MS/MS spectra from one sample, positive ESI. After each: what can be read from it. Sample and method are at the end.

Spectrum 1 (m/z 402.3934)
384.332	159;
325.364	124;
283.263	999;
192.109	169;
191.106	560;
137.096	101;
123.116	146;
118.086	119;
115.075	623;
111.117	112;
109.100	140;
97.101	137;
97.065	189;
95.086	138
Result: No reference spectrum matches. Ranked ion formulas (unconfirmed): C24H52NO3+, score 0.15. By mass alone: 118.086 C5H12NO2+, 111.117 C8H15+, 97.101 C7H13+, 95.086 C7H11+. tR 40.9 min.

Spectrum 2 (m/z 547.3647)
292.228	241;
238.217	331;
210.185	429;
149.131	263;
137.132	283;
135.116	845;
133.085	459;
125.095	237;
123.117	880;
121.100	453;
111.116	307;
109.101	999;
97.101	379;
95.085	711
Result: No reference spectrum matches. No confident formula. By mass alone: 137.132 C10H17+, 123.117 C9H15+, 121.100 C9H13+, 111.116 C8H15+, 109.101 C8H13+, 97.101 C7H13+, 95.085 C7H11+. tR 41.1 min.

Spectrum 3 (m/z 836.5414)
777.615	41;
749.500	379;
653.599	85;
651.529	221;
629.549	161 C41H73O4+;
309.278	106 C20H37O2+;
283.262	141 C18H35O2+;
241.179	80 C14H25O3+;
227.199	504 C14H27O2+;
207.997	841;
184.072	999 C5H15NO4P+;
171.137	127 C10H19O2+;
146.981	48;
120.966	112
Result: Tentatively the lipid PS 40:6 (C46H78NO10P, [M+H]+). Confidence 0.68. tR 41.2 min.

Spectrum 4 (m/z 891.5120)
507.246	612;
506.231	63;
505.230	999;
489.232	48;
487.218	76;
425.264	56;
409.270	544;
407.254	989;
387.288	932;
385.272	834;
195.002	186 C3H9NaO6P+;
121.101	48 C9H13+;
120.966	699;
119.085	52 C9H11+
Result: C50H77NaO10P+; most likely C50H77O10P as [M+Na]+. No structure assigned. Class: Glycerophospholipids. Confidence 0.80. tR 41.3 min.

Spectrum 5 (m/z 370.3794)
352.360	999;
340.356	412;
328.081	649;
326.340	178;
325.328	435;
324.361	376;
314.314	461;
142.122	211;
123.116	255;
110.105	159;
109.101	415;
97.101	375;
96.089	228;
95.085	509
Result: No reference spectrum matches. No confident formula. By mass alone: 123.116 C9H15+, 109.101 C8H13+, 97.101 C7H13+, 95.085 C7H11+. tR 41.4 min.

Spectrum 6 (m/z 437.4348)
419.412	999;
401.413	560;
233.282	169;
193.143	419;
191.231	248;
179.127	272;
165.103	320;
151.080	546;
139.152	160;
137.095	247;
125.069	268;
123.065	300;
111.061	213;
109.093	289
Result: The ion is C29H57O2+. This scan alone may not settle the call. Much of the strong signal is not assigned to this ion. tR 41.4 min.

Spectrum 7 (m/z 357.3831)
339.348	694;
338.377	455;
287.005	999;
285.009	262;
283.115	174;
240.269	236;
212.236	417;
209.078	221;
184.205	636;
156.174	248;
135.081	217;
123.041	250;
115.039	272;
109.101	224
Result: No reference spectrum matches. No confident formula. By mass alone: 156.174 C10H22N+, 135.081 C9H11O+, 115.039 C5H7O3+, 109.101 C8H13+. tR 41.8 min.

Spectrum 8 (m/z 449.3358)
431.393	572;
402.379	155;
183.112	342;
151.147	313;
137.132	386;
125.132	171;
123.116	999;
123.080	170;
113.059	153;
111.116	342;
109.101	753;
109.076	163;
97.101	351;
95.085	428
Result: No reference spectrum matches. No confident formula. By mass alone: 151.147 C11H19+, 137.132 C10H17+, 125.132 C9H17+, 123.116 C9H15+, 111.116 C8H15+, 109.101 C8H13+, 109.076 C6H9N2+, 97.101 C7H13+, 95.085 C7H11+. tR 41.8 min.

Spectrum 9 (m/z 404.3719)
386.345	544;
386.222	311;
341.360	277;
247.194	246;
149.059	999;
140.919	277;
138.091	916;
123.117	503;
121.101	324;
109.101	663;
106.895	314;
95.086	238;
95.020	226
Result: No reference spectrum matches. Ranked ion formulas (unconfirmed): C23H50NO4+, score 0.27. By mass alone: 123.117 C9H15+, 121.101 C9H13+, 109.101 C8H13+, 95.086 C7H11+. tR 41.9 min.

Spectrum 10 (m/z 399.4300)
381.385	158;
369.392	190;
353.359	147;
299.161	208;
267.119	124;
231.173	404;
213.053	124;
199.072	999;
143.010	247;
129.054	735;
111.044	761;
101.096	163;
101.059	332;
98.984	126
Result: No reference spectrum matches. No confident formula. tR 41.9 min.

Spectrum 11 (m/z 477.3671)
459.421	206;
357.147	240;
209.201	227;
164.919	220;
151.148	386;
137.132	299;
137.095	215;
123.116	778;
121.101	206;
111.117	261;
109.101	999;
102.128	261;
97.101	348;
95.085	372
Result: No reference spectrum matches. Ranked ion formulas (unconfirmed): C28H49N2O4+, score 0.45. By mass alone: 151.148 C11H19+, 137.132 C10H17+, 123.116 C9H15+, 121.101 C9H13+, 111.117 C8H15+, 109.101 C8H13+, 102.128 C6H16N+, 97.101 C7H13+, 95.085 C7H11+. tR 42.1 min.

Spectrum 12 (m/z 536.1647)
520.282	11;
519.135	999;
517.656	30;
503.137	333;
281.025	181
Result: Reads as siloxane background ion. This scan alone may not settle the call. Confidence 0.93. tR 42.3 min.

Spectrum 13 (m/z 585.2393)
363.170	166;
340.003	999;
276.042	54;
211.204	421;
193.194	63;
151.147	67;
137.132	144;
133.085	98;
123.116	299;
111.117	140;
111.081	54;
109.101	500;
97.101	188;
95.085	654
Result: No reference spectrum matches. No confident formula. By mass alone: 137.132 C10H17+, 123.116 C9H15+, 111.117 C8H15+, 109.101 C8H13+, 97.101 C7H13+, 95.085 C7H11+. tR 42.3 min.

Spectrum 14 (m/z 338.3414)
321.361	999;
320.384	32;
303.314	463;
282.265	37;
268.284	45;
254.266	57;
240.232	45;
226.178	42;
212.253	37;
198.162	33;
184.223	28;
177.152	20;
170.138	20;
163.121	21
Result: The ion is C22H44NO+. This scan alone may not settle the call. Much of the strong signal is not assigned to this ion. tR 42.4 min.

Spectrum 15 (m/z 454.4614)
454.460	999 C29H60NO2+ precursor;
436.455	58;
399.099	55;
324.359	66;
296.329	63 C20H42N+ loss of C9H18O2;
268.299	123 C18H38N+ loss of C11H22O2;
198.184	58 C12H24NO+;
156.137	37 C9H18NO+;
123.116	101 C9H15+;
113.096	30 C7H13O+;
111.116	31 C8H15+;
109.101	67 C8H13+;
97.101	56 C7H13+;
95.085	49 C7H11+
Result: Ion formula probably C29H60NO2+. Confidence 0.86. tR 42.5 min.

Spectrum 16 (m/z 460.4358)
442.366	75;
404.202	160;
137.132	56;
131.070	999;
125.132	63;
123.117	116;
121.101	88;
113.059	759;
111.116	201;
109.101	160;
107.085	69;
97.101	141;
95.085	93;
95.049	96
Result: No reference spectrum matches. Ranked ion formulas (unconfirmed): C27H58NO4+, score 0.56. If C27H58NO4+: main product ions: 137.132 C10H17+, 131.070 C6H11O3+, 125.132 C9H17+, 123.117 C9H15+, 121.101 C9H13+, 113.059 C6H9O2+, 111.116 C8H15+, 109.101 C8H13+, 107.085 C8H11+, 97.101 C7H13+, 95.085 C7H11+, 95.049 C6H7O+. tR 42.5 min.

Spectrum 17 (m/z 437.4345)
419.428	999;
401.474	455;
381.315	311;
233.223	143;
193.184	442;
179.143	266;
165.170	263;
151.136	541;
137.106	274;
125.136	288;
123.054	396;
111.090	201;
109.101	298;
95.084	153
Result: Ion formula probably C29H57O2+. Much of the strong signal is not assigned to this ion. tR 42.6 min.

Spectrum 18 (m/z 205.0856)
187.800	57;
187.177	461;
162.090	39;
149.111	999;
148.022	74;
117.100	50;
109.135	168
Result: The ion is C12H13O3+. This scan alone may not settle the call. Much of the strong signal is not assigned to this ion. tR 42.7 min.

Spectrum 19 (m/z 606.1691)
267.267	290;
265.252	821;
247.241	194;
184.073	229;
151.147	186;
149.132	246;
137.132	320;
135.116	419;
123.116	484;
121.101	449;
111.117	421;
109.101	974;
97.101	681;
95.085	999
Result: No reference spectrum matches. Ranked ion formulas (unconfirmed): C21H38NO15P2+, score 0.12. By mass alone: 151.147 C11H19+, 149.132 C11H17+, 137.132 C10H17+, 135.116 C10H15+, 123.116 C9H15+, 121.101 C9H13+, 111.117 C8H15+, 109.101 C8H13+, 97.101 C7H13+, 95.085 C7H11+. tR 42.8 min.

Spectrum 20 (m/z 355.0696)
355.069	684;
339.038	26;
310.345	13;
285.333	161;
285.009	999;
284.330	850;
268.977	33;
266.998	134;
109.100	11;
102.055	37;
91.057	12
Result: Reads as siloxane background ion. Confidence 0.95. tR 42.8 min.

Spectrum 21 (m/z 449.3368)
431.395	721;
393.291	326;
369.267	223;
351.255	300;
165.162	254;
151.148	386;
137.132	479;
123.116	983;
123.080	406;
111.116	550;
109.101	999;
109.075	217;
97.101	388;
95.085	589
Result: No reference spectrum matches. No confident formula. By mass alone: 151.148 C11H19+, 123.116 C9H15+, 111.116 C8H15+, 109.101 C8H13+, 97.101 C7H13+, 95.085 C7H11+. tR 42.9 min.

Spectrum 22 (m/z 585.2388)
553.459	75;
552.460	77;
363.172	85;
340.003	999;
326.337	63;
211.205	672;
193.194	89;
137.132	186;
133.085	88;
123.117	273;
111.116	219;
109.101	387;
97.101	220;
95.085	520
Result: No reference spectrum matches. No confident formula. By mass alone: 137.132 C10H17+, 123.117 C9H15+, 111.116 C8H15+, 109.101 C8H13+, 97.101 C7H13+, 95.085 C7H11+. tR 43.4 min.

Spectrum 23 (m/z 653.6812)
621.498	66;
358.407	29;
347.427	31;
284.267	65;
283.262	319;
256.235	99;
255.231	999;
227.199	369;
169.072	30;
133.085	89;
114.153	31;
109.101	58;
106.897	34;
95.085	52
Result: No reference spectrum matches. Ranked ion formulas (unconfirmed): C43H89O3+, score 0.61. The first would be C43H88O3 as [M+H]+. If C43H89O3+: peaks explained: 283.262 C18H35O2+, 255.231 C16H31O2+, 227.199 C14H27O2+, 109.101 C8H13+, 95.085 C7H11+. tR 43.7 min.

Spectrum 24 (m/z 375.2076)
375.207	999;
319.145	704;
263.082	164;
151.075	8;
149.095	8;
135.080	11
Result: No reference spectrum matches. Ranked ion formulas (unconfirmed): C24H27N2O2+, score 0.18. Neutral losses: C4H8 to 319.145. tR 43.7 min.

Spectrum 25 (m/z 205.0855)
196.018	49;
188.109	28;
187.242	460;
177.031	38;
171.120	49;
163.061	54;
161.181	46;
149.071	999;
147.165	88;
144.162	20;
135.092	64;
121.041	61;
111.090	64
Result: The ion is C12H13O3+. This scan alone may not settle the call. Much of the strong signal is not assigned to this ion. tR 43.8 min.

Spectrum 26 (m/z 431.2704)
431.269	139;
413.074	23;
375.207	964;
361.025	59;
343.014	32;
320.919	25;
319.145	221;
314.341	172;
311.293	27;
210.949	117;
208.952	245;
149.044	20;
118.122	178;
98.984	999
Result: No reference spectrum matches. No confident formula. Neutral losses: C4H8 to 375.207. By mass alone: 118.122 C6H16NO+. tR 43.9 min.

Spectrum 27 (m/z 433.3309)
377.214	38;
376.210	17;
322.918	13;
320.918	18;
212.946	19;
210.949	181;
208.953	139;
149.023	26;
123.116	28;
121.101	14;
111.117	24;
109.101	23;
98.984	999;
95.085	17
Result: Ion formula probably C27H45O4+. This scan alone may not settle the call. Much of the strong signal is not assigned to this ion. tR 43.9 min.

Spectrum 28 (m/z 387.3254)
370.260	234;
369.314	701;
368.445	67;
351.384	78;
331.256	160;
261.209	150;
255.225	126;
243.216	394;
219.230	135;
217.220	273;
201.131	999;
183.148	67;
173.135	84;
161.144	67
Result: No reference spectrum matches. No confident formula. Neutral losses: H2O to 369.314. tR 44.2 min.

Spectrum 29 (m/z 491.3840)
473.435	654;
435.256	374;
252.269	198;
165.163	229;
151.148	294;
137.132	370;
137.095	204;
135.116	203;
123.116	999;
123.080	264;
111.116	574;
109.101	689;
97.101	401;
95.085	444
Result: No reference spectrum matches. No confident formula. By mass alone: 165.163 C12H21+, 151.148 C11H19+, 137.132 C10H17+, 135.116 C10H15+, 123.116 C9H15+, 111.116 C8H15+, 109.101 C8H13+, 97.101 C7H13+, 95.085 C7H11+. tR 44.3 min.

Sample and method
Species: Homo sapiens
Acquired on: LTQ Orbitrap Velos
Time: 12 h
Method: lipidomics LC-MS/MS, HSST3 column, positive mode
Treatment: mock infection (control)
Material: primary lung fibroblasts
Title: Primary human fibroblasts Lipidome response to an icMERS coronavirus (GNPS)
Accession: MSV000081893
